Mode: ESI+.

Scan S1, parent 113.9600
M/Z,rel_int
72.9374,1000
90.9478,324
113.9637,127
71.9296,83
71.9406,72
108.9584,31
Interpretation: Likely inorganic or metal-containing ion. Estimated probability 0.80. Observed at 295 s.

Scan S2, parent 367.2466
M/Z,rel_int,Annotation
367.2460,1000,C21H35O5+ precursor
308.2566,412,
275.2011,217,C18H27O2+ (loss of C3H8O3)
67.0547,74,C5H7+
81.0701,74,C6H9+
97.0646,73,C6H9O+
71.0859,60,C5H11+
83.0856,58,C6H11+
93.0698,58,C7H9+
57.0341,58,C3H5O+
276.2324,56,
163.1112,54,C11H15O+
307.2707,53,
69.0703,53,C5H9+
165.1274,51,C11H17O+
151.1122,46,C10H15O+
55.0549,45,C4H7+
133.1012,41,C10H13+
95.0853,41,C7H11+
121.0878,39,
107.0861,39,C8H11+
129.0551,38,C6H9O3+
Interpretation: Ion formula probably C21H35O5+. A better scan would help confirm this. Estimated probability 0.79. Observed at 293 s.

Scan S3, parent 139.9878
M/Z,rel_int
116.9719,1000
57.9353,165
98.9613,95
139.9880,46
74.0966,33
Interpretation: Likely inorganic or metal-containing ion. A better scan would help confirm this. Estimated probability 0.78. Observed at 306 s.

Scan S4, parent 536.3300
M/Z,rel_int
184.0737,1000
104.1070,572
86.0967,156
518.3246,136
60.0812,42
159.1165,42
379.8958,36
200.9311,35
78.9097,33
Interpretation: Small ions: 104.1070 C5H14NO+, 86.0967 C5H12N+. Often a marker: 104.1070 (choline); isomers are possible. Observed at 299 s.

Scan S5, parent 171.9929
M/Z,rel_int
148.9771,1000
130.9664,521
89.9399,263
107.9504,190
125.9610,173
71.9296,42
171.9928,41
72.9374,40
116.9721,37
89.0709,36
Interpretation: Likely inorganic or metal-containing ion. Estimated probability 0.80. Observed at 300 s.

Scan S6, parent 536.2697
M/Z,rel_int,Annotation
159.1170,1000,C12H15+
117.0699,292,C9H9+
131.0856,283,C10H11+
105.0701,95,C8H9+
91.0545,87,C7H7+
219.1384,85,C14H19O2+
81.0701,81,C6H9+
67.0546,78,C5H7+
160.1205,72,
79.0545,72,C6H7+
184.0735,67,
93.0700,66,C7H9+
104.1071,45,
Interpretation: Likely formula C24H38O12 ([M+NH4]+, ion C24H42NO12+). A better scan would help confirm this. Estimated probability 0.70. Observed at 305 s.

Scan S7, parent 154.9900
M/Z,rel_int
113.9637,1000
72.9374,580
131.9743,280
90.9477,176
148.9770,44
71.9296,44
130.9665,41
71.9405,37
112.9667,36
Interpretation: Likely inorganic or metal-containing ion. Estimated probability 0.80. Observed at 302 s.

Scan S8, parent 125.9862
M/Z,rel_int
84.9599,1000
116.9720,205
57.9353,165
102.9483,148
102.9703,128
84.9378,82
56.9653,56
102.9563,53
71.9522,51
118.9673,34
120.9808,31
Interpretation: Likely inorganic or metal-containing ion. Estimated probability 0.80. Observed at 302 s.

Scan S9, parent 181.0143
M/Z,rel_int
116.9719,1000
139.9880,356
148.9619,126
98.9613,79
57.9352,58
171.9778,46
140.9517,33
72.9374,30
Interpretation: Likely inorganic or metal-containing ion. Estimated probability 0.80. Observed at 300 s.

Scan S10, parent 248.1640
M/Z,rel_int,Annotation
206.1541,1000,C13H20NO+ (loss of C2H2O)
122.0602,501,C7H8NO+ (loss of C8H14O)
248.1641,155,C15H22NO2+ precursor
207.1572,84,
164.0705,83,C9H10NO2+ (loss of C6H12)
152.0706,61,C8H10NO2+ (loss of C7H12)
84.9601,33,
Interpretation: Likely formula C15H21NO2 ([M+H]+, ion C15H22NO2+). Estimated probability 0.87. Observed at 297 s.

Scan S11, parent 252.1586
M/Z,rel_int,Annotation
252.1593,1000,C14H22NO3+ precursor
206.1539,464,C13H20NO+ (loss of CH2O2)
124.0761,426,C7H10NO+ (loss of C7H12O2)
81.0701,229,C6H9+ (loss of C8H13NO3)
95.0854,215,C7H11+ (loss of C7H11NO3)
178.0865,143,C10H12NO2+ (loss of C4H10O)
109.0650,106,C7H9O+ (loss of C7H13NO2)
137.1325,98,C10H17+ (loss of C4H5NO3)
170.0815,92,C8H12NO3+ (loss of C6H10)
79.0545,81,C6H7+ (loss of C8H15NO3)
115.9641,70,
135.0806,69,C9H11O+ (loss of C5H11NO2)
179.9384,58,
67.0546,56,C5H7+ (loss of C9H15NO3)
105.8802,55,
83.0492,54,C5H7O+ (loss of C9H15NO2)
65.0690,49,
50.0444,46,
Interpretation: Ion formula probably C14H22NO3+. Estimated probability 0.62. Observed at 294 s.
Chance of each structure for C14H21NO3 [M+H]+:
  14-hydroxy-14-azadispiro[5.1.58.26]pentadecane-7,15-dione, O=C1N(O)C2(CCCCC2)C(=O)C12CCCCC2 (0.10)
  not listed (0.90)

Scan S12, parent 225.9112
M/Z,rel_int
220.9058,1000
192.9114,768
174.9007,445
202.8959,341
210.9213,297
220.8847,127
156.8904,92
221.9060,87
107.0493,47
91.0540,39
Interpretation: Likely inorganic or metal-containing ion. Estimated probability 0.80. Observed at 296 s.

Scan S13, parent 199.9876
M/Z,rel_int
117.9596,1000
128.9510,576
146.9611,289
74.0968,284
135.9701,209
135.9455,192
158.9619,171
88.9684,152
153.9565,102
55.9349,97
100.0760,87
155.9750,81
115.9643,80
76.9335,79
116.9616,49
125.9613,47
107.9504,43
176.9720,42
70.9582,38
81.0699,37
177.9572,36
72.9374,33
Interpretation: Likely inorganic or metal-containing ion. Estimated probability 0.80. Observed at 293 s.

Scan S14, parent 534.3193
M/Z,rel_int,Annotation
184.0734,1000,C5H15NO4P+
104.1070,929,C5H14NO+
86.0966,229,C5H12N+
155.0106,91,C3H8O5P+
124.9998,89,C2H6O4P+
62.0605,40,C2H8NO+
98.9843,40,H4O4P+
173.0815,34,
534.3206,33,C26H49NO8P+ precursor
253.0480,32,
Interpretation: Likely the lipid PC 18:2 (C26H48NO8P, [M+H]+). Estimated probability 0.88. Observed at 303 s.

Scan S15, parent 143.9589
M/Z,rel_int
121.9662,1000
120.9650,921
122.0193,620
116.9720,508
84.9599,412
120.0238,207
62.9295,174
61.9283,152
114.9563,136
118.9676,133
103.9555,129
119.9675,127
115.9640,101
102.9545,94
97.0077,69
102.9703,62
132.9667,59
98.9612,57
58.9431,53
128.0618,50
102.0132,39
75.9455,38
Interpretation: Likely inorganic or metal-containing ion. Estimated probability 0.80. Observed at 305 s.

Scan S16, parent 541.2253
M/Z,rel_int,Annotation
159.1170,1000,C12H15+
131.0857,425,C10H11+
117.0700,422,C9H9+
541.2267,376,C24H38NaO12+ precursor
481.2039,265,C22H34NaO10+ (loss of C2H4O2)
105.0702,163,C8H9+
421.1846,138,
79.0546,137,C6H7+
91.0544,115,C7H7+
93.0700,112,C7H9+
81.0701,111,C6H9+
67.0547,101,C5H7+
361.1631,87,C18H26NaO6+ (loss of C6H12O6)
184.0734,68,
119.0859,68,C9H11+
145.1014,40,C11H13+
57.0340,37,
157.1008,36,
482.2078,31,
Interpretation: Likely formula C24H38O12 ([M+Na]+, ion C24H38NaO12+). Estimated probability 0.72. Observed at 306 s.
Chance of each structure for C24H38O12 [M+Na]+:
  (3,5,7,9,11-pentaacetyloxy-10-methylundecyl) acetate, CC(=O)OCCC(CC(CC(CC(OC(C)=O)C(C)COC(C)=O)OC(C)=O)OC(C)=O)OC(C)=O (0.13)
  CC(=O)OCCC(CC(CC(CC(CC(C)OC(C)=O)OC(C)=O)OC(C)=O)OC(C)=O)OC(C)=O (in silico) (0.09)
  not listed (0.78)

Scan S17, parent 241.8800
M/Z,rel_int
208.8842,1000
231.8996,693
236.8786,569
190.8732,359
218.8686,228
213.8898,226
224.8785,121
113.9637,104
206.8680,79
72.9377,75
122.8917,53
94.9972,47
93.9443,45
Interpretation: Likely inorganic or metal-containing ion. Estimated probability 0.80. Observed at 295 s.

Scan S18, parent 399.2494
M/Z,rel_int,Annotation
220.1697,1000,C14H22NO+ (loss of C6H13NO5)
322.2014,594,C18H28NO4+ (loss of C2H7NO2)
139.0753,275,C8H11O2+
178.1593,246,C12H20N+
262.1799,171,C16H24NO2+ (loss of C4H11NO4)
202.1597,123,C14H20N+ (loss of C6H15NO6)
280.1908,117,C16H26NO3+ (loss of C4H9NO3)
150.0913,92,C9H12NO+
119.0855,80,C9H11+
95.0854,71,C7H11+
221.1733,61,
97.0650,42,C6H9O+
323.2060,38,
220.1907,37,
109.0650,37,
121.1016,32,
161.1328,31,
Interpretation: Likely formula C20H31NO6 ([M+NH4]+, ion C20H35N2O6+). Another ion of the same compound would help confirm this. Estimated probability 0.82. Observed at 299 s.

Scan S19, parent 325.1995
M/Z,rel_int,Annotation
181.1336,1000,
289.1787,606,C18H25O3+ (loss of 2 H2O)
159.0804,347,C11H11O+ (loss of C7H18O4)
265.1907,319,
233.1539,280,C15H21O2+ (loss of C3H8O3)
271.1686,237,C18H23O2+ (loss of 3 H2O)
307.1899,211,C18H27O4+ (loss of H2O)
57.0340,204,C3H5O+
97.1010,153,C7H13+
107.0496,102,C7H7O+
67.0546,99,C5H7+
93.0698,99,C7H9+
97.0651,96,C6H9O+
131.0857,93,C10H11+ (loss of C8H18O5)
261.8949,93,
135.0803,92,C9H11O+ (loss of C9H18O4)
81.0703,85,C6H9+
125.0963,82,C8H13O+
123.0803,77,C8H11O+
125.0601,72,C7H9O2+
121.1016,72,C9H13+
119.0855,71,C9H11+
Interpretation: Ion formula probably C18H29O5+. Another ion of the same compound would help confirm this. Estimated probability 0.70. Observed at 293 s.

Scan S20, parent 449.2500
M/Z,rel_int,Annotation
449.2501,1000,C23H38NaO7+ precursor
133.1016,453,C10H13+
105.0700,288,C8H9+
147.0803,251,C10H11O+
119.0855,182,C9H11+
193.1216,83,C12H17O2+
309.1292,77,
83.0490,47,C5H7O+
225.2474,46,
81.0700,41,C6H9+
89.0804,39,
69.9313,31,
Interpretation: Ion formula probably C23H38NaO7+. A better scan would help confirm this. Estimated probability 0.70. Observed at 301 s.

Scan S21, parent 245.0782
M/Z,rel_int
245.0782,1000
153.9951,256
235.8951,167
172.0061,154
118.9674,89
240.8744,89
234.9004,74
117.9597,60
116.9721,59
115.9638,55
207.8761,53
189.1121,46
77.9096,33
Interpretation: Ion formula probably C12H14NaO4+. A better scan would help confirm this. Observed at 299 s.

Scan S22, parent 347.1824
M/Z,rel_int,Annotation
347.1834,1000,C18H28NaO5+ precursor
261.1461,220,C14H22NaO3+ (loss of C4H6O2)
113.0594,18,C6H9O2+
298.9182,16,
216.7463,15,
116.9161,14,
172.8497,13,
64.9775,12,
Interpretation: Ion formula probably C18H28NaO5+. Estimated probability 0.83. Observed at 292 s.

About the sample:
Sample origin: Mus musculus
MS platform: Q Exactive
Preparation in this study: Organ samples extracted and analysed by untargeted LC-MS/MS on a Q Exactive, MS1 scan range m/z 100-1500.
This injection: material: lung; sex: female
Data set: ABX 3D Mouse Plates 22-28
